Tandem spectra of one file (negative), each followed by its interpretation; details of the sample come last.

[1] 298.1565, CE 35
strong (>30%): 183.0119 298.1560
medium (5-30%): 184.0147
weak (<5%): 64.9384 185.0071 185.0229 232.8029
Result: C16H25O3S-; most likely C16H26O3S as [M-H]-. No structure assigned. The selected precursor is its M+1 isotope peak. (p = 0.93). Elutes at 11.6 min.

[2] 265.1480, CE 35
strong (>30%): 96.9597 [HO4S-] 265.1475 [precursor]
medium (5-30%): 68.9953 112.9852
Result: C12H25O4S-; most likely C12H26O4S as [M-H]-. No structure assigned. Likely class: Organic sulfuric acids and derivatives. A better scan would help confirm this. (p = 0.74). Elutes at 11.6 min.
Candidates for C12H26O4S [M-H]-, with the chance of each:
  Dodecyl sulfate, CCCCCCCCCCCCOS(=O)(=O)O, p=0.30
  dodecan-5-yl hydrogen sulfate, CCCCCCCC(CCCC)OS(=O)(=O)O, p=0.03
  2-butyloctyl hydrogen sulfate, CCCCCCC(CCCC)COS(=O)(=O)O, p=0.03
  other, p=0.64

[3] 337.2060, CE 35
strong (>30%): 96.9599 [HO4S-] 337.2049 [precursor]
medium (5-30%): 86.8872 96.9633 99.0673 166.9923 204.9886 213.0139 232.9841
weak (<5%): 64.9136
Result: [M-H]- of C16H34O5S; probably 2-tetradecoxyethyl hydrogen sulfate, CCCCCCCCCCCCCCOCCOS(=O)(=O)O or a near isomer. Likely class: Organic sulfuric acids and derivatives. A better scan would help confirm this. (p = 0.75) The spectrum may be mixed. Elutes at 11.6 min.
Candidates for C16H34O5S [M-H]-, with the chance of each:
  2-tetradecoxyethyl hydrogen sulfate, CCCCCCCCCCCCCCOCCOS(=O)(=O)O, p=0.75
  other, p=0.25

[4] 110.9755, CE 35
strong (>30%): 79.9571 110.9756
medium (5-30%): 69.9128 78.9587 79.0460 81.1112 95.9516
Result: Likely magnesium adduct ion: MgC3H3OS-. (p = 0.68). Elutes at 11.6 min.

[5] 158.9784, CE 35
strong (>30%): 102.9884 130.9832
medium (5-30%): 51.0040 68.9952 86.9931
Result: Likely magnesium adduct ion: MgC3H3O6-. (p = 0.86). Elutes at 11.6 min.

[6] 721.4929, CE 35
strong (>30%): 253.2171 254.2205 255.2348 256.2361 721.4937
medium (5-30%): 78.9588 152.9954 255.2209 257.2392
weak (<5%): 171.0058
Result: The ion is C38H72O10P-. The selected precursor is its M+2 isotope peak. Elutes at 11.6 min.

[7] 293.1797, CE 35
strong (>30%): 96.9598 [HO4S-] 293.1791 [precursor]
medium (5-30%): 221.1541 [C14H21O2- loss of H8O2S] 236.1051
weak (<5%): 51.0591 65.0770 65.9533 88.9019 92.9952 93.9816 120.1082 141.1042 195.2519 212.9442
Result: C14H29O4S-; most likely C14H30O4S as [M-H]-. No structure assigned. A better scan would help confirm this. (p = 0.73). Elutes at 11.6 min.
Candidates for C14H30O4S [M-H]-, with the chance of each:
  Myristyl sulfate, CCCCCCCCCCCCCCOS(=O)(=O)O, p=0.10
  sodium-tetradecyl-sulfate, CCCCC(CC)CCC(CC(C)C)OS(=O)(=O)O, p=0.09
  other, p=0.81

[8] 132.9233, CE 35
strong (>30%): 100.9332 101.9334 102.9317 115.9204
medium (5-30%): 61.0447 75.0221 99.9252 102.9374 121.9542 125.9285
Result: Reads as inorganic or metal-containing ion. (p = 0.80). Elutes at 11.6 min.

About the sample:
Source: Vibrio cholerae
Instrument: Thermo Fusion Orbitrap
Method: rp neg
Material: bacterial cells
Strain: N16961 background
Sample: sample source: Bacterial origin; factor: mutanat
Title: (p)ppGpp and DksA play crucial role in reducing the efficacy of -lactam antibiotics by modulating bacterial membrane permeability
